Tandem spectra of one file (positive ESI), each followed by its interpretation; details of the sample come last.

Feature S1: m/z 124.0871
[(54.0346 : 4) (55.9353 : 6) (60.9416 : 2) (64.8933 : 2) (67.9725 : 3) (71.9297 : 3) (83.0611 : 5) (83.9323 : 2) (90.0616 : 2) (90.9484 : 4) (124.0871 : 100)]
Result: Best ion formula, uncertain: C6H10N3+. A better scan would help confirm this. Elutes at 822 s.

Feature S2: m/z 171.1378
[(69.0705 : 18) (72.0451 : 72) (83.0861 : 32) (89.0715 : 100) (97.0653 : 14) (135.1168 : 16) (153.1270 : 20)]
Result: C10H19O2+; most likely C10H18O2 as [M+H]+. No structure assigned. Elutes at 824 s.

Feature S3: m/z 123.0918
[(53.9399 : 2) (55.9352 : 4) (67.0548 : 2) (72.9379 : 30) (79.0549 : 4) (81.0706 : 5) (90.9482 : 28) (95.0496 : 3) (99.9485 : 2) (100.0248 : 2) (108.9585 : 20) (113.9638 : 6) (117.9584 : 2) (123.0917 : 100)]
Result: Best ion formula, uncertain: C7H11N2+. This spectrum alone may not be enough to confirm it. Elutes at 825 s.

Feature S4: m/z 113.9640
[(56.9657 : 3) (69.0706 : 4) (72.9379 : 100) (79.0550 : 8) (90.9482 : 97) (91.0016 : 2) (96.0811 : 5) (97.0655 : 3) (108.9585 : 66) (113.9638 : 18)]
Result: Likely iron adduct ion: FeC2H4NO+. Estimated probability 0.97. Elutes at 826 s.

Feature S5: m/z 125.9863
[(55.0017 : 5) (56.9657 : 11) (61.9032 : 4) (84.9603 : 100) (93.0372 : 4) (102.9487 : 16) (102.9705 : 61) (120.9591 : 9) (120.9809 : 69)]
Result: Reads as inorganic or metal-containing ion. Estimated probability 0.80. Elutes at 829 s.

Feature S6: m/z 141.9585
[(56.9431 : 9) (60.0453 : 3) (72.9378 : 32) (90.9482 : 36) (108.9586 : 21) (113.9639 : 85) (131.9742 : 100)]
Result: Reads as inorganic or metal-containing ion. Estimated probability 0.80. Elutes at 830 s.

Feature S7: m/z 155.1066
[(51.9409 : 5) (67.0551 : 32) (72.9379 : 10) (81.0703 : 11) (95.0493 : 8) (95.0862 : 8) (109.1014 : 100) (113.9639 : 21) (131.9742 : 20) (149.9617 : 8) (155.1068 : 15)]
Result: C9H15O2+; most likely C9H14O2 as [M+H]+. No structure assigned. Estimated probability 0.85. Elutes at 832 s.
Peaks: 67.0551 = C5H7+ loss of C4H8O2; 81.0703 = C6H9+ loss of C3H6O2; 95.0493 = C6H7O+ loss of C3H8O; 95.0862 = C7H11+ loss of C2H4O2; 109.1014 = C8H13+ loss of CH2O2; 155.1068 = C9H15O2+ precursor

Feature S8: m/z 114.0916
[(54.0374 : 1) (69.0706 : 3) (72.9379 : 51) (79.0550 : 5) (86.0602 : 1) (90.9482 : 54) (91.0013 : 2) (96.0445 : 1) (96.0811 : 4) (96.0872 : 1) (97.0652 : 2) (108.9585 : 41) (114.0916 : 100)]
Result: Best ion formula, uncertain: C6H12NO+. Much of the strong signal is not assigned to this ion. Elutes at 838 s.

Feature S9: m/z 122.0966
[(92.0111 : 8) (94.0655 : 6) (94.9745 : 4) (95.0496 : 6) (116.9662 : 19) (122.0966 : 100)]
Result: Best ion formula, uncertain: C8H12N+. A better scan would help confirm this. Elutes at 839 s.

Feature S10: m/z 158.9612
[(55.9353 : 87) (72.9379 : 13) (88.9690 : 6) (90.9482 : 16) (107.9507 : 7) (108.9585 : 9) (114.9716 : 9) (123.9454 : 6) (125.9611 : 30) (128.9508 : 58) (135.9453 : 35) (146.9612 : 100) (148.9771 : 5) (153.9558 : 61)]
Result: Reads as inorganic or metal-containing ion. Estimated probability 0.80. Elutes at 844 s.

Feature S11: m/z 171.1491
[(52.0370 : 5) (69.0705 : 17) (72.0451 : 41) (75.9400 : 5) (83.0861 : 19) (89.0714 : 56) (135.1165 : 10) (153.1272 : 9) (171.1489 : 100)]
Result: [M+H]+ of C9H18N2O; best candidate, uncertain: 3-Cyclohexyl-1,1-dimethylurea, CN(C)C(=O)NC1CCCCC1. Estimated probability 0.60. Elutes at 844 s.
Peaks: 69.0705 = C5H9+; 72.0451 = C3H6NO+ loss of C6H13N; 83.0861 = C6H11+ loss of C3H8N2O; 89.0714 = C3H9N2O+ loss of C6H10; 171.1489 = C9H19N2O+ precursor
Candidates for C9H18N2O [M+H]+, with the chance of each: 3-Cyclohexyl-1,1-dimethylurea, CN(C)C(=O)NC1CCCCC1: 0.60; none of these: 0.40

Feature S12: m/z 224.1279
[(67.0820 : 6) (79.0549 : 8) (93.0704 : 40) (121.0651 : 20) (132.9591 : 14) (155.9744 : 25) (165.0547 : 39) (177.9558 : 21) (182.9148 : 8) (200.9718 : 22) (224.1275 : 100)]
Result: Best ion formula, uncertain: C12H18NO3+. Estimated probability 0.82. Elutes at 845 s.
Peaks: 79.0549 = C6H7+; 93.0704 = C7H9+; 121.0651 = C8H9O+; 165.0547 = C9H9O3+ loss of C3H9N; 224.1275 = C12H18NO3+ precursor

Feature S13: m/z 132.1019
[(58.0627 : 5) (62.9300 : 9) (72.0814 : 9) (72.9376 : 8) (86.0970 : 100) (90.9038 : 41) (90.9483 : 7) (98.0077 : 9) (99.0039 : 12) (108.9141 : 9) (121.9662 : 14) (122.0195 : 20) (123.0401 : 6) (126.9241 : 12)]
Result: [M+H]+ of C6H13NO2; a weak lead is Leucine, CC(C)CC(N)C(=O)O or something close to it. Estimated probability 0.56. Elutes at 845 s.
Peaks: 72.0814 = C4H10N+ loss of C2H4O2; 86.0970 = C5H12N+ loss of CH2O2
Candidates for C6H13NO2 [M+H]+, with the chance of each: Leucine, CC(C)CC(N)C(=O)O: 0.56; Isoleucine, CCC(C)C(N)C(=O)O: 0.10; none of these: 0.34

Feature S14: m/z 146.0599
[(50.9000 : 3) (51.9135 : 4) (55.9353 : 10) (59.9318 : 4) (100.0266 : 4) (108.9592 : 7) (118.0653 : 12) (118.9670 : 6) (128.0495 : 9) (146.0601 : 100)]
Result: Ion formula C9H8NO+; adduct and structure open. Elutes at 846 s.

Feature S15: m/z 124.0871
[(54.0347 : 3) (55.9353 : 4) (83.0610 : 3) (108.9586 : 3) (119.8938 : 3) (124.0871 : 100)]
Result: Best ion formula, uncertain: C6H10N3+. A better scan would help confirm this. Elutes at 847 s.

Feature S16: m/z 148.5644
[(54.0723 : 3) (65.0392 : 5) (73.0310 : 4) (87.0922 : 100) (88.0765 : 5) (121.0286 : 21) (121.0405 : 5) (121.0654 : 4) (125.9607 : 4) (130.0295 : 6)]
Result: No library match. No formula scored well. Elutes at 848 s.

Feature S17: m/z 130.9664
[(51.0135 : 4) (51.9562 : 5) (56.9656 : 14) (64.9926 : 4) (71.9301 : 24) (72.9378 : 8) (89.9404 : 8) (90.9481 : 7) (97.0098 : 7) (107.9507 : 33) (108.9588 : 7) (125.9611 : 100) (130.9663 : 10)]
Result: Reads as inorganic or metal-containing ion. Estimated probability 0.80. Elutes at 854 s.

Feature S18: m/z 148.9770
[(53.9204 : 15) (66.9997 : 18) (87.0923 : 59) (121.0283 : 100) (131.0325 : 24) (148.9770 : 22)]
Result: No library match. No formula scored well. Elutes at 855 s.

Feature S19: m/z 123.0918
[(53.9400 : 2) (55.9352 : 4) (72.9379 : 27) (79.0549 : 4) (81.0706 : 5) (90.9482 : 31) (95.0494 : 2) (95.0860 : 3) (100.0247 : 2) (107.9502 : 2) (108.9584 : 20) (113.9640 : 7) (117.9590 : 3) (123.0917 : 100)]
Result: Best ion formula, uncertain: C7H11N2+. This spectrum alone may not be enough to confirm it. Elutes at 858 s.

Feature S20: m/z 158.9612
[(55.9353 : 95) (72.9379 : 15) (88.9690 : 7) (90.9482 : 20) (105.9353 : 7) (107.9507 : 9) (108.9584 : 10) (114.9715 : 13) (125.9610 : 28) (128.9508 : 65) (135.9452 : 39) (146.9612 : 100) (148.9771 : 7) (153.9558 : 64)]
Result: Reads as inorganic or metal-containing ion. Estimated probability 0.80. Elutes at 866 s.

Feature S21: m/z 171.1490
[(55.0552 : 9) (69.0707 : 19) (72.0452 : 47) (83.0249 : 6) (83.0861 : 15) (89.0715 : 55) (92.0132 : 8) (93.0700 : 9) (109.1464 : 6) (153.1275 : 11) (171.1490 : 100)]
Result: [M+H]+ of C9H18N2O; best candidate, uncertain: 3-Cyclohexyl-1,1-dimethylurea, CN(C)C(=O)NC1CCCCC1. Estimated probability 0.60. Elutes at 867 s.
Peaks: 55.0552 = C4H7+; 69.0707 = C5H9+; 72.0452 = C3H6NO+ loss of C6H13N; 83.0861 = C6H11+ loss of C3H8N2O; 89.0715 = C3H9N2O+ loss of C6H10; 93.0700 = C7H9+ loss of C2H10N2O; 171.1490 = C9H19N2O+ precursor
Candidates for C9H18N2O [M+H]+, with the chance of each: 3-Cyclohexyl-1,1-dimethylurea, CN(C)C(=O)NC1CCCCC1: 0.60; none of these: 0.40

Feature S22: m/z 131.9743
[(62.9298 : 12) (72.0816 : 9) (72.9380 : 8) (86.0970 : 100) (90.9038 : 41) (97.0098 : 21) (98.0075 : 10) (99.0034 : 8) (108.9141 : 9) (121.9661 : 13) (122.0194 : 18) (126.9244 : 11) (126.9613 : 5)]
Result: Reads as inorganic or metal-containing ion. A better scan would help confirm this. Estimated probability 0.76. Elutes at 869 s.

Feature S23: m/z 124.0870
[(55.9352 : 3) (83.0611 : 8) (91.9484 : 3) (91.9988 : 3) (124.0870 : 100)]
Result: Best ion formula, uncertain: C6H10N3+. A better scan would help confirm this. Elutes at 870 s.

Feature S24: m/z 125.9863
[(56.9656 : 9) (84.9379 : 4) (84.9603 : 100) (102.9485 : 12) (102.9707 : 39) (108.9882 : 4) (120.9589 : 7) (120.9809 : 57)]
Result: Reads as inorganic or metal-containing ion. Estimated probability 0.80. Elutes at 870 s.

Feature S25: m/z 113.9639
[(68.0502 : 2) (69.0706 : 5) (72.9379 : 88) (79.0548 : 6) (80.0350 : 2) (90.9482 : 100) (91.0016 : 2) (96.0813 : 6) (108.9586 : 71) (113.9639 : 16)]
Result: Likely iron adduct ion: FeC2H4NO+. Estimated probability 0.97. Elutes at 872 s.

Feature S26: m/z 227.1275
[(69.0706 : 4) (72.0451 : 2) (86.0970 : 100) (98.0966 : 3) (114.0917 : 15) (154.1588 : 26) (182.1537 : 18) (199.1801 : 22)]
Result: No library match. No formula scored well. Fragments with one fitting formula: 86.0970 C5H12N+. Often a marker: 86.0970 (leucine or isoleucine immonium); isomers are possible. Elutes at 873 s.

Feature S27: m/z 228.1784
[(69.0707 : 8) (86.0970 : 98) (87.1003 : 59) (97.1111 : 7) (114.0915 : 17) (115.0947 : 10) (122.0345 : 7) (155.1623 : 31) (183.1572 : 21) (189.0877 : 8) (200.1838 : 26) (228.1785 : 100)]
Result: Ion formula C12H23N2O2+; adduct and structure open. What was isolated is the M+1 isotope of that ion. Elutes at 873 s.

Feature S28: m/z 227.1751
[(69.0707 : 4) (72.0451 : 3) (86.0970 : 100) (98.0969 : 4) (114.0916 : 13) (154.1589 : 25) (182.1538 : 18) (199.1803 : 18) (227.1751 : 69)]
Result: [M+H]+ of C12H22N2O2; a weak lead is Cyclo(L-leucyl-leucyl), CC(C)CC1NC(=O)C(CC(C)C)NC1=O or something close to it. Estimated probability 0.52. Elutes at 876 s.
Peaks: 69.0707 = C5H9+; 86.0970 = C5H12N+; 114.0916 = C6H12NO+; 154.1589 = C10H20N+ loss of C2H3NO2; 182.1538 = C11H20NO+ loss of CH3NO; 199.1803 = C11H23N2O+ loss of CO; 227.1751 = C12H23N2O2+ precursor
Candidates for C12H22N2O2 [M+H]+, with the chance of each: Cyclo(L-leucyl-leucyl), CC(C)CC1NC(=O)C(CC(C)C)NC1=O: 0.52; Cyclo-(Leu-Ile), CCC(C)C1N=C(O)C(CC(C)C)N=C1O: 0.04; none of these: 0.44

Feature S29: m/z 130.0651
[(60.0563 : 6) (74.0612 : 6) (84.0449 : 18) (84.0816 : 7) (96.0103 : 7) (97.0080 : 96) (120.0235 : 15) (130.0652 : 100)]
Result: Ion formula C9H8N+; adduct and structure open. A better scan would help confirm this. Much of the strong signal is not assigned to this ion. Elutes at 877 s.

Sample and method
Mass spectrometer: Q Exactive
Method: iterative inclusion list acquisition
Material: sewage sludge
Study: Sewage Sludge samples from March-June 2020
